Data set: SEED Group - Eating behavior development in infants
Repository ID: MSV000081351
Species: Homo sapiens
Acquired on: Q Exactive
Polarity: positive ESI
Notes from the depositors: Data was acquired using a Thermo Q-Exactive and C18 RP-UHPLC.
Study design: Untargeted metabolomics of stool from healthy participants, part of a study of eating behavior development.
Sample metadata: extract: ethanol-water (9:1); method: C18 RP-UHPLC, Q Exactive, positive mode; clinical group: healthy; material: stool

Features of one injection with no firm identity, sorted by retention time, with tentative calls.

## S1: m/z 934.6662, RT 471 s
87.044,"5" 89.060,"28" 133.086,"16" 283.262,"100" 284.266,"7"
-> [M+NH4]+ of C46H92O17; probably CCCCCCCCCCCCCCCC(=O)OCCOCCOCCOCCOCCOCCOCCOCCOCCOCCOCCOCCOCCOCCOCCO or a near isomer.
Annotated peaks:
- 283.262 C18H35O2+
- 89.060 C4H9O2+
- 87.044 C4H7O2+
Structure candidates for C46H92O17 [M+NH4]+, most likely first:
- CCCCCCCCCCCCCCCC(=O)OCCOCCOCCOCCOCCOCCOCCOCCOCCOCCOCCOCCOCCOCCOCCO (0.71)
- none of these (0.29)

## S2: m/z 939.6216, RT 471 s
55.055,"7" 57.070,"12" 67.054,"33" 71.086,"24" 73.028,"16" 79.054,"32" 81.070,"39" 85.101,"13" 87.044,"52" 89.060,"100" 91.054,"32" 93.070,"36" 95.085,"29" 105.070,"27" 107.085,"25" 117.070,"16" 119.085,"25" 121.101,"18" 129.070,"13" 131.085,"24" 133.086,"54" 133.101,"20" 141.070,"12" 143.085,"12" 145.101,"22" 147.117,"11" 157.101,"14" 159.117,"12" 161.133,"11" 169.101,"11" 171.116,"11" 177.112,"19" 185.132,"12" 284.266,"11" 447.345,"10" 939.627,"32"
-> Tentatively CCCCCCCCCCCCCCCC(=O)OCCOCCOCCOCCOCCOCCOCCOCCOCCOCCOCCOCCOCCOCCOCCO or a related isomer (C46H92O17, [M+Na]+). This ion alone may not settle the call.
Annotated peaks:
- 939.627 C46H92NaO17+ (precursor)
- 185.132 C14H17+
- 177.112 C8H17O4+
- 171.116 C13H15+
- 169.101 C13H13+
- 161.133 C12H17+
- 159.117 C12H15+
- 157.101 C12H13+
- 147.117 C11H15+
- 145.101 C11H13+
- 143.085 C11H11+
- 141.070 C11H9+
- 131.085 C10H11+
- 129.070 C10H9+
- 121.101 C9H13+
- 119.085 C9H11+
- 117.070 C9H9+
- 107.085 C8H11+
- 105.070 C8H9+
- 95.085 C7H11+
- 93.070 C7H9+
- 91.054 C7H7+
- 89.060 C4H9O2+
- 87.044 C4H7O2+
- 85.101 C6H13+
- 81.070 C6H9+
- 79.054 C6H7+
- 73.028 C3H5O2+
- 71.086 C5H11+
- 67.054 C5H7+
- 57.070 C4H9+
- 55.055 C4H7+

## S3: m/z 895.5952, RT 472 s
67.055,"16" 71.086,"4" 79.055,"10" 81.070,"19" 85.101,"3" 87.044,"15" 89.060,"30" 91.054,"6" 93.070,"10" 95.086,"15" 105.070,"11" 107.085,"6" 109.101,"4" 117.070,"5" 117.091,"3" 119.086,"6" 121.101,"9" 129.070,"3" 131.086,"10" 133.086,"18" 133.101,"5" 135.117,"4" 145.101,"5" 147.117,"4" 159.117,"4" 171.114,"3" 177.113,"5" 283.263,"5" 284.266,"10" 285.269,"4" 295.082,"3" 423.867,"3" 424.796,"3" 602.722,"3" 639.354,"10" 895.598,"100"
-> Tentatively CCCCCCCCCCCCCCCC(=O)OCCOCCOCCOCCOCCOCCOCCOCCOCCOCCOCCOCCOCCOCCO or a related isomer (C44H88O16, [M+Na]+). This ion alone may not settle the call.
Annotated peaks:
- 895.598 C44H88NaO16+ (precursor)
- 639.354 C28H56NaO14+
- 295.082 C14H15O7+
- 283.263 C18H35O2+
- 177.113 C8H17O4+
- 159.117 C12H15+
- 147.117 C11H15+
- 145.101 C11H13+
- 135.117 C10H15+
- 131.086 C10H11+
- 129.070 C10H9+
- 121.101 C9H13+
- 119.086 C9H11+
- 117.091 C6H13O2+
- 117.070 C9H9+
- 109.101 C8H13+
- 107.085 C8H11+
- 105.070 C8H9+
- 95.086 C7H11+
- 93.070 C7H9+
- 91.054 C7H7+
- 89.060 C4H9O2+
- 87.044 C4H7O2+
- 85.101 C6H13+
- 81.070 C6H9+
- 79.055 C6H7+
- 71.086 C5H11+
- 67.055 C5H7+

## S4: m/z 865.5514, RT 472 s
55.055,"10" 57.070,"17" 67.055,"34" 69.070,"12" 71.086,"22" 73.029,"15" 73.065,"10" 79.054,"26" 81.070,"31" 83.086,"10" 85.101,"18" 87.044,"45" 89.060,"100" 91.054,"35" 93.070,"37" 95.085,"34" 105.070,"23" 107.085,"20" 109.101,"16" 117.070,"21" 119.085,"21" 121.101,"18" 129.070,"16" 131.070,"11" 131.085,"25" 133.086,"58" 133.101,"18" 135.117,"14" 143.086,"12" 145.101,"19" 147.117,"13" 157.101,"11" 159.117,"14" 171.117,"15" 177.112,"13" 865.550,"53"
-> C42H82NaO16+; most likely C42H82O16 as [M+Na]+. No structure assigned. This ion alone may not settle the call.
Annotated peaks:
- 865.550 C42H82NaO16+ (precursor)
- 177.112 C8H17O4+
- 171.117 C13H15+
- 159.117 C12H15+
- 157.101 C12H13+
- 147.117 C11H15+
- 145.101 C11H13+
- 143.086 C11H11+
- 135.117 C10H15+
- 131.085 C10H11+
- 131.070 C6H11O3+
- 129.070 C10H9+
- 121.101 C9H13+
- 119.085 C9H11+
- 117.070 C9H9+
- 109.101 C8H13+
- 107.085 C8H11+
- 105.070 C8H9+
- 95.085 C7H11+
- 93.070 C7H9+
- 91.054 C7H7+
- 89.060 C4H9O2+
- 87.044 C4H7O2+
- 85.101 C6H13+
- 83.086 C6H11+
- 81.070 C6H9+
- 79.054 C6H7+
- 73.065 C4H9O+
- 73.029 C3H5O2+
- 71.086 C5H11+
- 69.070 C5H9+
- 67.055 C5H7+
- 57.070 C4H9+
- 55.055 C4H7+

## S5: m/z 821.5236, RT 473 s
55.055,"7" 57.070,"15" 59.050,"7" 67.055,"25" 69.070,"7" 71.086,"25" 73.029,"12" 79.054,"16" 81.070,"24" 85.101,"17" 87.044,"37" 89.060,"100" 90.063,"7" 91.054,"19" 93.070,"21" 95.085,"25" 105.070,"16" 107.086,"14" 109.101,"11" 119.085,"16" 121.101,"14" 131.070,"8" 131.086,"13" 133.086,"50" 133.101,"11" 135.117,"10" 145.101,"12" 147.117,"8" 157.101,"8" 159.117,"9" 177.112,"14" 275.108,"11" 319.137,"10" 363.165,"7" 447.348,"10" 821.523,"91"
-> C40H78NaO15+; most likely C40H78O15 as [M+Na]+. No structure assigned. This ion alone may not settle the call.
Annotated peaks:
- 821.523 C40H78NaO15+ (precursor)
- 447.348 C28H47O4+
- 363.165 C16H27O9+
- 319.137 C12H24NaO8+
- 275.108 C19H15O2+
- 177.112 C8H17O4+
- 159.117 C12H15+
- 157.101 C12H13+
- 147.117 C11H15+
- 145.101 C11H13+
- 135.117 C10H15+
- 131.086 C10H11+
- 131.070 C6H11O3+
- 121.101 C9H13+
- 119.085 C9H11+
- 109.101 C8H13+
- 107.086 C8H11+
- 105.070 C8H9+
- 95.085 C7H11+
- 93.070 C7H9+
- 91.054 C7H7+
- 89.060 C4H9O2+
- 87.044 C4H7O2+
- 85.101 C6H13+
- 81.070 C6H9+
- 79.054 C6H7+
- 73.029 C3H5O2+
- 71.086 C5H11+
- 69.070 C5H9+
- 67.055 C5H7+
- 59.050 C3H7O+
- 57.070 C4H9+
- 55.055 C4H7+

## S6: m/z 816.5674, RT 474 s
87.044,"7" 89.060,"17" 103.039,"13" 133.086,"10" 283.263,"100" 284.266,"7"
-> Tentatively CCCCCCCCCCCCCCCC(=O)OCCOCCOCCOCCOCCOCCOCCOCCOCCOCCOCCOCC(=O)O or a related isomer (C40H78O15, [M+NH4]+).
Annotated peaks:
- 283.263 C18H35O2+
- 103.039 C4H7O3+
- 89.060 C4H9O2+
- 87.044 C4H7O2+
Structure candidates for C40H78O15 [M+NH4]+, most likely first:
- CCCCCCCCCCCCCCCC(=O)OCCOCCOCCOCCOCCOCCOCCOCCOCCOCCOCCOCC(=O)O (0.64)
- none of these (0.36)

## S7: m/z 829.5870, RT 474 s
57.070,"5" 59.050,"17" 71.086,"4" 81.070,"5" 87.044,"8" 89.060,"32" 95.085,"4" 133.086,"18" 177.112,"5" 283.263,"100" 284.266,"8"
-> Ion formula probably C42H85O15+.
Annotated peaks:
- 283.263 C18H35O2+
- 177.112 C8H17O4+
- 95.085 C7H11+
- 89.060 C4H9O2+
- 87.044 C4H7O2+
- 81.070 C6H9+
- 71.086 C5H11+
- 59.050 C3H7O+
- 57.070 C4H9+
Structure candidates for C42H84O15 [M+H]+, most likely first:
- CCCCCCCCCCCCCCCC(=O)OCCOCCOCCOCCOCCOCCOCCOCCOCCOCCOCCOCCOCCO (0.22)
- none of these (0.78)

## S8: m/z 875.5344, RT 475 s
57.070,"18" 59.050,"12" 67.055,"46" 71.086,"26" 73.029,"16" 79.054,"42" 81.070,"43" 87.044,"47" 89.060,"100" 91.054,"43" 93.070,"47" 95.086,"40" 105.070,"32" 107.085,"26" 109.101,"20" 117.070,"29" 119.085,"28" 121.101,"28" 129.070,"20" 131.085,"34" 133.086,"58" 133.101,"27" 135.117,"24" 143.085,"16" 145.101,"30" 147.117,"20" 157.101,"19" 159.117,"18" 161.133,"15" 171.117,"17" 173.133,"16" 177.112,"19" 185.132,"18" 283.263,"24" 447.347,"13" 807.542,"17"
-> Small ions: 173.133 C13H17+, 171.117 C13H15+, 161.133 C12H17+, 159.117 C12H15+, 157.101 C12H13+, 147.117 C11H15+, 145.101 C11H13+, 143.085 C11H11+, 135.117 C10H15+, 131.085 C10H11+, 129.070 C10H9+, 121.101 C9H13+, 119.085 C9H11+, 117.070 C9H9+, 109.101 C8H13+, 107.085 C8H11+, 105.070 C8H9+, 95.086 C7H11+, 93.070 C7H9+, 91.054 C7H7+, 89.060 C4H9O2+, 87.044 C4H7O2+, 81.070 C6H9+, 79.054 C6H7+, 73.029 C3H5O2+, 71.086 C5H11+, 67.055 C5H7+, 59.050 C3H7O+, 57.070 C4H9+. Often a marker: 91.054 (benzyl or tropylium), 89.060 (polyethylene glycol unit); isomers are possible.

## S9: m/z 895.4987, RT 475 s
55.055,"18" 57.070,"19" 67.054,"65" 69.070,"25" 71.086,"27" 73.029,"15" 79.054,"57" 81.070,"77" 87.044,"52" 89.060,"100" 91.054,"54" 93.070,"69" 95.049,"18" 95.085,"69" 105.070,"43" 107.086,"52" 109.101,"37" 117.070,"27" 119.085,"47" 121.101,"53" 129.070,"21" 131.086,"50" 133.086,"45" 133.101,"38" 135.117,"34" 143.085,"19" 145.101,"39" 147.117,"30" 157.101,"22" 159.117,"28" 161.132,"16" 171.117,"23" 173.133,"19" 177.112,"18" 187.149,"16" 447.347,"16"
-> Small ions: 173.133 C13H17+, 171.117 C13H15+, 161.132 C12H17+, 159.117 C12H15+, 157.101 C12H13+, 147.117 C11H15+, 145.101 C11H13+, 143.085 C11H11+, 135.117 C10H15+, 131.086 C10H11+, 129.070 C10H9+, 121.101 C9H13+, 119.085 C9H11+, 117.070 C9H9+, 109.101 C8H13+, 107.086 C8H11+, 105.070 C8H9+, 95.085 C7H11+, 95.049 C6H7O+, 93.070 C7H9+, 91.054 C7H7+, 89.060 C4H9O2+, 87.044 C4H7O2+, 81.070 C6H9+, 79.054 C6H7+, 73.029 C3H5O2+, 71.086 C5H11+, 69.070 C5H9+, 67.054 C5H7+, 57.070 C4H9+, 55.055 C4H7+. Often a marker: 91.054 (benzyl or tropylium), 89.060 (polyethylene glycol unit); isomers are possible.

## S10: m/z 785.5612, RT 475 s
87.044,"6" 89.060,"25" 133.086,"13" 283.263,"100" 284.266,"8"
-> [M+H]+ of C40H80O14; probably CCCCCCCCCCCCCCCC(=O)OCCOCCOCCOCCOCCOCCOCCOCCOCCOCCOCCOCCO or a near isomer.
Annotated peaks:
- 283.263 C18H35O2+
- 89.060 C4H9O2+
- 87.044 C4H7O2+
Structure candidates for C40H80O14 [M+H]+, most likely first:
- CCCCCCCCCCCCCCCC(=O)OCCOCCOCCOCCOCCOCCOCCOCCOCCOCCOCCOCCO (0.72)
- none of these (0.28)

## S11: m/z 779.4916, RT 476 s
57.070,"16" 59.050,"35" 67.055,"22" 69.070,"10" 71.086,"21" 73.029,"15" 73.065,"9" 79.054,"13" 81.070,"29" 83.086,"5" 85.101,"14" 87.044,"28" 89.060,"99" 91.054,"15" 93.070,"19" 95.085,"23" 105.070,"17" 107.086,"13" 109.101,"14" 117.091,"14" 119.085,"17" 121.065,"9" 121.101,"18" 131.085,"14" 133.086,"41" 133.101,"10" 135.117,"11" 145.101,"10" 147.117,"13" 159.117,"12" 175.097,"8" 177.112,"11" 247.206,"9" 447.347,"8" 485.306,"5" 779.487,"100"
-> Small ions: 159.117 C12H15+, 147.117 C11H15+, 145.101 C11H13+, 135.117 C10H15+, 131.085 C10H11+, 121.101 C9H13+, 121.065 C8H9O+, 119.085 C9H11+, 109.101 C8H13+, 107.086 C8H11+, 105.070 C8H9+, 95.085 C7H11+, 93.070 C7H9+, 91.054 C7H7+, 89.060 C4H9O2+, 87.044 C4H7O2+, 85.101 C6H13+, 83.086 C6H11+, 81.070 C6H9+, 79.054 C6H7+, 73.065 C4H9O+, 73.029 C3H5O2+, 71.086 C5H11+, 69.070 C5H9+, 67.055 C5H7+, 59.050 C3H7O+, 57.070 C4H9+. Often a marker: 91.054 (benzyl or tropylium), 89.060 (polyethylene glycol unit); isomers are possible.

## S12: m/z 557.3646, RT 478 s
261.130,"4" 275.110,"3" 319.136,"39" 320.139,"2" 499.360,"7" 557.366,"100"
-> [M+Na]+ of C28H54O9; probably CCCCCCCCCCCCCCCC(=O)OCCOCCOCCOCCOCCOCC(=O)O or a near isomer. Class: Carboxylic acids and derivatives.
Annotated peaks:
- 557.366 C28H54NaO9+ (precursor)
- 319.136 C12H24NaO8+
- 275.110 C10H20NaO7+
- 261.130 C10H22NaO6+
Structure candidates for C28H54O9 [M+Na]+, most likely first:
- CCCCCCCCCCCCCCCC(=O)OCCOCCOCCOCCOCCOCC(=O)O (0.73)
- none of these (0.27)

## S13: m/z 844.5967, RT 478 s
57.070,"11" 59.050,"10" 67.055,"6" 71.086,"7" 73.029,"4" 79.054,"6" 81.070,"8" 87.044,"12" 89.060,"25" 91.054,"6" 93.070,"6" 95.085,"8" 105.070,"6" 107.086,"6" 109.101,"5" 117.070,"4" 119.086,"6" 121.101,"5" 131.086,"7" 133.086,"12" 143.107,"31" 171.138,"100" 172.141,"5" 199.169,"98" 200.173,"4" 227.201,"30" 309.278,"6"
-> Tentatively CCCCCCCCCC(=O)OCCOCCOCCOCCOCCOCCOCCOCCOCCOCCOCCOCCOC(=O)CCCCCCC or a related isomer (C42H82O15, [M+NH4]+).
Annotated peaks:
- 309.278 C20H37O2+
- 227.201 C14H27O2+
- 199.169 C12H23O2+
- 171.138 C10H19O2+
- 143.107 C8H15O2+
- 131.086 C10H11+
- 121.101 C9H13+
- 119.086 C9H11+
- 117.070 C9H9+
- 109.101 C8H13+
- 107.086 C8H11+
- 105.070 C8H9+
- 95.085 C7H11+
- 93.070 C7H9+
- 91.054 C7H7+
- 89.060 C4H9O2+
- 87.044 C4H7O2+
- 81.070 C6H9+
- 79.054 C6H7+
- 73.029 C3H5O2+
- 71.086 C5H11+
- 67.055 C5H7+
- 59.050 C3H7O+
- 57.070 C4H9+
Structure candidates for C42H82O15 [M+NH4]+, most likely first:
- CCCCCCCCCC(=O)OCCOCCOCCOCCOCCOCCOCCOCCOCCOCCOCCOCCOC(=O)CCCCCCC (0.31)
- CCCCCCCCCC(=O)OCCOCCOCCOCCOCCOCCOCCOCCOCCOCCOCCOCCOC(=O)C(CC)CCCC (0.15)
- CCCCCCCCCCCC(=O)OCCOCCOCCOCCOCCOCCOCCOCCOCCOCCOCCOCCOC(=O)CCCCC (0.06)
- none of these (0.48)

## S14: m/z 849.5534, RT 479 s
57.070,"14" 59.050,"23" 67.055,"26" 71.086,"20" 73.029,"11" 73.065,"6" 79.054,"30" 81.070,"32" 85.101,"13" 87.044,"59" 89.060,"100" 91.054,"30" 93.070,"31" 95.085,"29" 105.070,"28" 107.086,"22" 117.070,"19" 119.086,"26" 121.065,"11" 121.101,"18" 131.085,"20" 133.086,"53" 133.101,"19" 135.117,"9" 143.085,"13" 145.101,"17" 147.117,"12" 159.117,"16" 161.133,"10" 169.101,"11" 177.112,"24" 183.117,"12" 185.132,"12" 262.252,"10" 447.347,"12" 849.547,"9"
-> Tentatively CCCCCCCCCC(=O)OCCOCCOCCOCCOCCOCCOCCOCCOCCOCCOCCOCCOC(=O)CCCCCCC or a related isomer (C42H82O15, [M+Na]+). This ion alone may not settle the call.
Annotated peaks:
- 849.547 C42H82NaO15+ (precursor)
- 447.347 C28H47O4+
- 185.132 C14H17+
- 183.117 C14H15+
- 177.112 C8H17O4+
- 169.101 C13H13+
- 161.133 C12H17+
- 159.117 C12H15+
- 147.117 C11H15+
- 145.101 C11H13+
- 143.085 C11H11+
- 135.117 C10H15+
- 131.085 C10H11+
- 121.101 C9H13+
- 121.065 C8H9O+
- 119.086 C9H11+
- 117.070 C9H9+
- 107.086 C8H11+
- 105.070 C8H9+
- 95.085 C7H11+
- 93.070 C7H9+
- 91.054 C7H7+
- 89.060 C4H9O2+
- 87.044 C4H7O2+
- 85.101 C6H13+
- 81.070 C6H9+
- 79.054 C6H7+
- 73.065 C4H9O+
- 73.029 C3H5O2+
- 71.086 C5H11+
- 67.055 C5H7+
- 59.050 C3H7O+
- 57.070 C4H9+

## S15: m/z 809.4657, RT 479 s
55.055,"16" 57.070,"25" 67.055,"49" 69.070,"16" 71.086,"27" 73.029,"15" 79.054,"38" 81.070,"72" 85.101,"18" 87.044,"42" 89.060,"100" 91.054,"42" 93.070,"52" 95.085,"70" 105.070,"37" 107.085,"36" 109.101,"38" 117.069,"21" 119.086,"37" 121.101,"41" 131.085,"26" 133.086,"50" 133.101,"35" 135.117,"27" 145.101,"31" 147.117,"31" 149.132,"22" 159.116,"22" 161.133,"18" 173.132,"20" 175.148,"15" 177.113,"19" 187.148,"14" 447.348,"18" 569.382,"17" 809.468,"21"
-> Small ions: 173.132 C13H17+, 161.133 C12H17+, 159.116 C12H15+, 149.132 C11H17+, 147.117 C11H15+, 145.101 C11H13+, 135.117 C10H15+, 131.085 C10H11+, 121.101 C9H13+, 119.086 C9H11+, 117.069 C9H9+, 109.101 C8H13+, 107.085 C8H11+, 105.070 C8H9+, 95.085 C7H11+, 93.070 C7H9+, 91.054 C7H7+, 89.060 C4H9O2+, 87.044 C4H7O2+, 85.101 C6H13+, 81.070 C6H9+, 79.054 C6H7+, 73.029 C3H5O2+, 71.086 C5H11+, 69.070 C5H9+, 67.055 C5H7+, 57.070 C4H9+, 55.055 C4H7+. Often a marker: 91.054 (benzyl or tropylium), 89.060 (polyethylene glycol unit); isomers are possible. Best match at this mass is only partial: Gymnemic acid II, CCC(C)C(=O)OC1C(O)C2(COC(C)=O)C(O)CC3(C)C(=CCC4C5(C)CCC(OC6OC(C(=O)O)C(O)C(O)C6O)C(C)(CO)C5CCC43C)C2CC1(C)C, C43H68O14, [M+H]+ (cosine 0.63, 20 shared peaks).
